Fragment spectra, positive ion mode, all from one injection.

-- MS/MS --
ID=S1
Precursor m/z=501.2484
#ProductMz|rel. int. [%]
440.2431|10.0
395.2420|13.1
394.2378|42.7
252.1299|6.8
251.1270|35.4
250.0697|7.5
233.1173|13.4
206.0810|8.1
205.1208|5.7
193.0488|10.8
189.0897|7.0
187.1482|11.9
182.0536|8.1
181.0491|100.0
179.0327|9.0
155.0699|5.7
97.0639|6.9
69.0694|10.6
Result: Ion formula probably C28H37O8+. Eluted at 286 s.

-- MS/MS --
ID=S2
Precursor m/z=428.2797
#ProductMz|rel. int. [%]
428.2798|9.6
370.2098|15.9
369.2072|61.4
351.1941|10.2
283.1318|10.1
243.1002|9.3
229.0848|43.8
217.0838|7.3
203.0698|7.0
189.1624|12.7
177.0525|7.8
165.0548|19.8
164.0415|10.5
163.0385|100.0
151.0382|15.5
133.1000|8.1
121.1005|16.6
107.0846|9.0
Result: Precursor loses C3H9N to 369.2072. By mass alone: 121.1005 C9H13+. Tentative formulas, best first: C26H38NO4+ (84% of fragment height). Top candidate: [M+H]+ of C26H37NO4. Eluted at 287 s.

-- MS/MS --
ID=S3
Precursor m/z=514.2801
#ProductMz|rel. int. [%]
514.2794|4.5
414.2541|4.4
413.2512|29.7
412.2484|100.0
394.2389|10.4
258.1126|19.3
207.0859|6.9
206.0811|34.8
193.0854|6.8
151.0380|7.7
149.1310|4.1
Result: Tentative formulas, best first: C29H40NO7+ (94% of fragment height). Eluted at 288 s.

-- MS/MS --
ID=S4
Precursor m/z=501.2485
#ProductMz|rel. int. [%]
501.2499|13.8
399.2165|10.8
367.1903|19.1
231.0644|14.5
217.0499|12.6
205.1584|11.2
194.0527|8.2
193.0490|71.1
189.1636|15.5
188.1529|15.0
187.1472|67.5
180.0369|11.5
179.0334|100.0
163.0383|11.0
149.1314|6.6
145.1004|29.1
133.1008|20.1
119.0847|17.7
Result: C28H37O8+; most likely C28H36O8 as [M+H]+. No structure assigned. Eluted at 288 s.

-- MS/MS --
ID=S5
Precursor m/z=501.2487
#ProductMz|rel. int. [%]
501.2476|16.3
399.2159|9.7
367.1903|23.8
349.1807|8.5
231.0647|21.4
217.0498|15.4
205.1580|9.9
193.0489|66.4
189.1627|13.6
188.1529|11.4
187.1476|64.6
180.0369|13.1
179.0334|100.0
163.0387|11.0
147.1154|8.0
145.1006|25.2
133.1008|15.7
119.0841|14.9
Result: C28H37O8+; most likely C28H36O8 as [M+H]+. No structure assigned. Eluted at 290 s.

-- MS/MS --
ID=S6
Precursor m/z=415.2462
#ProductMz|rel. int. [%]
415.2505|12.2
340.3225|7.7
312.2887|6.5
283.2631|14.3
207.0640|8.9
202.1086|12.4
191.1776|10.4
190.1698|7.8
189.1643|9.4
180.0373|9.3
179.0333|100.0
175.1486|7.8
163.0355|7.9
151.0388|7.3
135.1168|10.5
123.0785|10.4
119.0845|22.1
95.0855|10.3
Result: Ion formula probably C25H35O5+. Eluted at 293 s.

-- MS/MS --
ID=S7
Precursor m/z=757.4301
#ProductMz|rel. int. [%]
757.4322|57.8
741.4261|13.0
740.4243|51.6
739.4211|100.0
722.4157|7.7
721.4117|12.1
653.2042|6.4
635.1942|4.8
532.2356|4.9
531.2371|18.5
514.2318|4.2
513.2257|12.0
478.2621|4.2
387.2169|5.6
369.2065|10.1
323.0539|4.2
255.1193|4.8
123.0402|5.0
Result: Precursor loses H2O to 739.4211. Tentative formulas, best first: C34H65N2O16+ (81% of fragment height). Eluted at 294 s.

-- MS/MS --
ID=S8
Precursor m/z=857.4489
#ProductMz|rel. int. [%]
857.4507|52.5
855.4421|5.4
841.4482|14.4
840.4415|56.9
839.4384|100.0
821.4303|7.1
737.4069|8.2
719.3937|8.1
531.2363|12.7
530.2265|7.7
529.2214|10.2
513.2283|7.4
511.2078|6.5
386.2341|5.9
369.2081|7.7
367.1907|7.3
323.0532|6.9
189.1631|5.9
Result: Precursor loses H2O to 839.4384. Ion formula probably C50H65O12+. A better scan would help confirm this. Eluted at 298 s.

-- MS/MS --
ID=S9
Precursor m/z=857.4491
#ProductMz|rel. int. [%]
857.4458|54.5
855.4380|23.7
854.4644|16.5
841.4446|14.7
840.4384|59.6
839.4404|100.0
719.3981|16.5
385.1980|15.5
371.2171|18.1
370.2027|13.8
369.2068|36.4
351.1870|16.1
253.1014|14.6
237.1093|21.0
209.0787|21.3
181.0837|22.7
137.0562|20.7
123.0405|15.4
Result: Precursor loses H2O to 839.4404. Ion formula probably C50H65O12+. A better scan would help confirm this. Eluted at 300 s.

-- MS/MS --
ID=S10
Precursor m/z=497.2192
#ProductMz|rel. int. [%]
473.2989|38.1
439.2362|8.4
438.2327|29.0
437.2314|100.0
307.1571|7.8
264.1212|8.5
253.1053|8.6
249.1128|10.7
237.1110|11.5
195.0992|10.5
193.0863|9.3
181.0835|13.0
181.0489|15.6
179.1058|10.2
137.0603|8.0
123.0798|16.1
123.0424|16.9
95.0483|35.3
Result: Ion formula C28H33O8+; adduct and structure open. A better scan would help confirm this. Eluted at 306 s.
Chance of each structure for C28H32O8 [M+H]+: bisorbibutenolide, CC=CC=CC(=O)C1C(C2(C)OC(=O)C(C)=C2O)C2C(=C(O)C=CC=CC)C(=O)C1(C)C(=O)C2(C)O (21%); CC=CC=CC(=O)C12C(O)=C(C)C(=O)C(C)(O)C1C1C(=C(O)C=CC=CC)C(=O)C2(C)C(=O)C1(C)O (3%); other (76%)

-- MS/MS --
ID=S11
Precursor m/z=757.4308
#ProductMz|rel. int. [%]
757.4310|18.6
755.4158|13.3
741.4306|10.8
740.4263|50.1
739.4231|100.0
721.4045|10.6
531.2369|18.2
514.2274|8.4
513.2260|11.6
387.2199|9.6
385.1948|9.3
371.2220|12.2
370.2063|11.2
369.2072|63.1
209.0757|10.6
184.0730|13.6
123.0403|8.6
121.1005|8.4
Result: Precursor loses 2 H2O to 721.4045. C46H61O9+; most likely C46H60O9 as [M+H]+. No structure assigned. A better scan would help confirm this. Eluted at 306 s.

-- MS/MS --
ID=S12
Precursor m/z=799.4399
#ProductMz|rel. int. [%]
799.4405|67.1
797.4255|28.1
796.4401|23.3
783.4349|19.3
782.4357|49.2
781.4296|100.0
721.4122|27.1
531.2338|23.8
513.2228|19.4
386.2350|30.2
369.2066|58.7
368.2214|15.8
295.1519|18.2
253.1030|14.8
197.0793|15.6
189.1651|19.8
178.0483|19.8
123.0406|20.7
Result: Precursor loses H2O to 781.4296. Ion formula probably C49H59N4O6+. A better scan would help confirm this. Eluted at 308 s.
Chance of each structure for C49H58N4O6 [M+H]+: C=Cc1c(C)c2cc3nc(cc4[nH]c(cc5nc(cc1[nH]2)C(C)=C5CCC(=O)O)c(CCC(=O)O)c4C=O)C(C)=C3C(O)CCC=C(C)CCC=C(C)CCC=C(C)C (22%); C=CC1=C(C)c2cc3[nH]c(cc4nc(cc5[nH]c(cc1n2)c(C)c5CCC(=O)O)C(CCC(=O)O)=C4C=O)c(C)c3C(O)CCC=C(C)CCC=C(C)CCC=C(C)C (12%); C#CC1=C(C)c2cc3[nH]c(cc4nc(cc5[nH]c(cc1n2)c(C)c5CCC(=O)O)C(CCC(=O)O)=C4CO)c(C)c3C(O)CCC=C(C)CCC=C(C)CCC=C(C)C (7%); C#CC1=C(C)c2cc3[nH]c(cc4[nH]c(cc5nc(cc1n2)C(C)=C5CCC(=O)O)c(CCC(=O)O)c4CO)c(C)c3C(O)CCC=C(C)CCC=C(C)CCC=C(C)C (5%); other (54%)

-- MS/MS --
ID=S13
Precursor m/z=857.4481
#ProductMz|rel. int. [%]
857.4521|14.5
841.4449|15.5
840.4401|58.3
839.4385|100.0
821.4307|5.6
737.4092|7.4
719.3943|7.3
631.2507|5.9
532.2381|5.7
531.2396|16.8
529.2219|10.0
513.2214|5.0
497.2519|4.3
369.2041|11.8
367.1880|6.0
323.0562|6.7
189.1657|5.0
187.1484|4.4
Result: Precursor loses H2O to 839.4385. Ion formula probably C50H65O12+. A better scan would help confirm this. Eluted at 309 s.

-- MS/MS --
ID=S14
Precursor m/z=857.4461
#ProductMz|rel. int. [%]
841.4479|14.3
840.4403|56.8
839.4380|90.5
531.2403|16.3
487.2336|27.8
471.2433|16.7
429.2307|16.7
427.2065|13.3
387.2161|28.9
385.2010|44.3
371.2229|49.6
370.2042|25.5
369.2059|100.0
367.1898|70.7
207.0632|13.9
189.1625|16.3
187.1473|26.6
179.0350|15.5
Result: Ion formula probably C50H65O12+. Eluted at 311 s.

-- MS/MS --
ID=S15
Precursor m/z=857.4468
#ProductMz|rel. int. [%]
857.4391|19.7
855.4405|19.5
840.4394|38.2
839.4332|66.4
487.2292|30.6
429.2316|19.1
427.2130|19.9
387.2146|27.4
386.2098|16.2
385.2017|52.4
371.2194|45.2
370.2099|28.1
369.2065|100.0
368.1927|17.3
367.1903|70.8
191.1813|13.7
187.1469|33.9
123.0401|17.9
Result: Precursor loses H2O to 839.4332. Ion formula probably C50H65O12+. Eluted at 313 s.

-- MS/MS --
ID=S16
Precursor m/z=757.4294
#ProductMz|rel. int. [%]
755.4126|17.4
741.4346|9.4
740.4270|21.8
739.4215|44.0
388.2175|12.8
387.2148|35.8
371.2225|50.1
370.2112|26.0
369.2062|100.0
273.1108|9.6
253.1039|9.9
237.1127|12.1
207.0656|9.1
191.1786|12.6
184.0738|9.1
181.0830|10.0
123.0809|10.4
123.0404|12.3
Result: C46H61O9+; most likely C46H60O9 as [M+H]+. No structure assigned. Eluted at 316 s.

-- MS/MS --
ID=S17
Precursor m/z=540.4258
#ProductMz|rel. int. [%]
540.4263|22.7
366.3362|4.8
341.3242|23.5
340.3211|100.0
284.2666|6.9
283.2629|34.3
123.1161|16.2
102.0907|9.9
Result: C31H58NO6+; most likely C31H57NO6 as [M+H]+. No structure assigned. Likely class: Fatty Acyls. Eluted at 318 s.
Chance of each structure for C31H57NO6 [M+H]+: CCCCCCCCCCCCCCCC(=O)OCCN1C(C)(C)CC(OC(=O)CCC(=O)O)CC1(C)C (in silico) (23%); other (77%)

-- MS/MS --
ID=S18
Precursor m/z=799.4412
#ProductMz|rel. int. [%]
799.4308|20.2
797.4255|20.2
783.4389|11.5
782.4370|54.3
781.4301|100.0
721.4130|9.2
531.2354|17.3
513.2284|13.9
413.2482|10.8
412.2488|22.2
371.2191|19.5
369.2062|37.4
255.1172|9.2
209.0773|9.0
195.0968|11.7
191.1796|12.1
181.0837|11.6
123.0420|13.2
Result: Precursor loses H2O to 781.4301. C49H59N4O6+; most likely C49H58N4O6 as [M+H]+. No structure assigned. Eluted at 318 s.
Chance of each structure for C49H58N4O6 [M+H]+: C=Cc1c(C)c2cc3nc(cc4[nH]c(cc5nc(cc1[nH]2)C(C)=C5CCC(=O)O)c(CCC(=O)O)c4C=O)C(C)=C3C(O)CCC=C(C)CCC=C(C)CCC=C(C)C (35%); C=CC1=C(C)c2cc3[nH]c(cc4nc(cc5[nH]c(cc1n2)c(C)c5CCC(=O)O)C(CCC(=O)O)=C4C=O)c(C)c3C(O)CCC=C(C)CCC=C(C)CCC=C(C)C (20%); C#CC1=C(C)c2cc3[nH]c(cc4nc(cc5[nH]c(cc1n2)c(C)c5CCC(=O)O)C(CCC(=O)O)=C4CO)c(C)c3C(O)CCC=C(C)CCC=C(C)CCC=C(C)C (11%); C#CC1=C(C)c2cc3[nH]c(cc4[nH]c(cc5nc(cc1n2)C(C)=C5CCC(=O)O)c(CCC(=O)O)c4CO)c(C)c3C(O)CCC=C(C)CCC=C(C)CCC=C(C)C (8%); other (26%)

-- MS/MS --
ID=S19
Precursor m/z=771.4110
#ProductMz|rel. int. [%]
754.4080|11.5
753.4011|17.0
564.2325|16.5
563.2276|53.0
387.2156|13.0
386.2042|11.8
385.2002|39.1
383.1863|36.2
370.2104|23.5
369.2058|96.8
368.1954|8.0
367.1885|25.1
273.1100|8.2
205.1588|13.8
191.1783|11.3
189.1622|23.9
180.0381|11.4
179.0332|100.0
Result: Precursor loses H2O to 753.4011. Eluted at 324 s.

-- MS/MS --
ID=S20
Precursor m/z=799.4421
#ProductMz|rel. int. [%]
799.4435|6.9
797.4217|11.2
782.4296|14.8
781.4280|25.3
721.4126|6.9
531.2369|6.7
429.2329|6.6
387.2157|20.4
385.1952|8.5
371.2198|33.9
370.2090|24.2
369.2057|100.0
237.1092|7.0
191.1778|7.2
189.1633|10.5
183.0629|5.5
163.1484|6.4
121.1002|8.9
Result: Precursor loses H2O to 781.4280. C48H63O10+; most likely C48H62O10 as [M+H]+. No structure assigned. Eluted at 324 s.

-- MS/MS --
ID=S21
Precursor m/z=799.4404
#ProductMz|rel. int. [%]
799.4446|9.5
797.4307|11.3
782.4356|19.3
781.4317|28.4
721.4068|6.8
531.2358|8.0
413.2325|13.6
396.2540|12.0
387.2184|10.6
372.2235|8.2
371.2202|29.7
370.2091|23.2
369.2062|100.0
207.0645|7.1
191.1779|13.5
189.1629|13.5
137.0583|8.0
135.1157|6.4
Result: C48H63O10+; most likely C48H62O10 as [M+H]+. No structure assigned. Eluted at 326 s.

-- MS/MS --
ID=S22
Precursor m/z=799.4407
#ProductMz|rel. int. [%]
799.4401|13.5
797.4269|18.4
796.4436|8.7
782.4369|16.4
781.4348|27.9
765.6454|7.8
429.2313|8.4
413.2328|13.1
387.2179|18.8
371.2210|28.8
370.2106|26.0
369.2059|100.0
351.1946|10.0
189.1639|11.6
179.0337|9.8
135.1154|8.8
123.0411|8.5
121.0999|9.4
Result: C48H63O10+; most likely C48H62O10 as [M+H]+. No structure assigned. Eluted at 328 s.

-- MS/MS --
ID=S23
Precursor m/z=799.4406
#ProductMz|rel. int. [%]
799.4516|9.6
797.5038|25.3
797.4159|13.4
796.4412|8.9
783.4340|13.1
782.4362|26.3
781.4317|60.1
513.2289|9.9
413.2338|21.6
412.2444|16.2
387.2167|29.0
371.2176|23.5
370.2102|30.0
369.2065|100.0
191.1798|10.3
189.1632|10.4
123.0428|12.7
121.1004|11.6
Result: Precursor loses H2O to 781.4317. C48H63O10+; most likely C48H62O10 as [M+H]+. No structure assigned. Eluted at 330 s.

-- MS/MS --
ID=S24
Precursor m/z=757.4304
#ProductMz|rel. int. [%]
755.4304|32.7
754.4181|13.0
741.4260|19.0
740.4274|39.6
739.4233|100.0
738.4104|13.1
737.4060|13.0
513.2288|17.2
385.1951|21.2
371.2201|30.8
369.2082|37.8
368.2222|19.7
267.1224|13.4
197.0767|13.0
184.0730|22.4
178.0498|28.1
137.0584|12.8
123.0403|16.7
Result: Tentative formulas, best first: C34H65N2O16+ (85% of fragment height). Eluted at 330 s.

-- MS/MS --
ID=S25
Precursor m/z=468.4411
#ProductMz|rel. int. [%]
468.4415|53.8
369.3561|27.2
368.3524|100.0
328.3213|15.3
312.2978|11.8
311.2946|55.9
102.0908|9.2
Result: Tentatively CCCCCCCCCCCCCCCCCC(=O)OCCN1C(C)(C)CC(O)CC1(C)C or a related isomer (C29H57NO3, [M+H]+). Likely class: Fatty Acyls. Eluted at 331 s.
Chance of each structure for C29H57NO3 [M+H]+: CCCCCCCCCCCCCCCCCC(=O)OCCN1C(C)(C)CC(O)CC1(C)C (63%); other (37%)

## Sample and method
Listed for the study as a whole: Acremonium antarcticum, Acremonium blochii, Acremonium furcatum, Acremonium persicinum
Instrument: impact HD
Study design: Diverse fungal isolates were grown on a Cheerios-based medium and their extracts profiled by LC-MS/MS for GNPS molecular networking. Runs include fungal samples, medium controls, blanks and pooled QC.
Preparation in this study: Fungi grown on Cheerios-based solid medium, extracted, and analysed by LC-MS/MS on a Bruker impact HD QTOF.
Sample: material: fungal culture extract; medium: Cheerios-based medium
Project: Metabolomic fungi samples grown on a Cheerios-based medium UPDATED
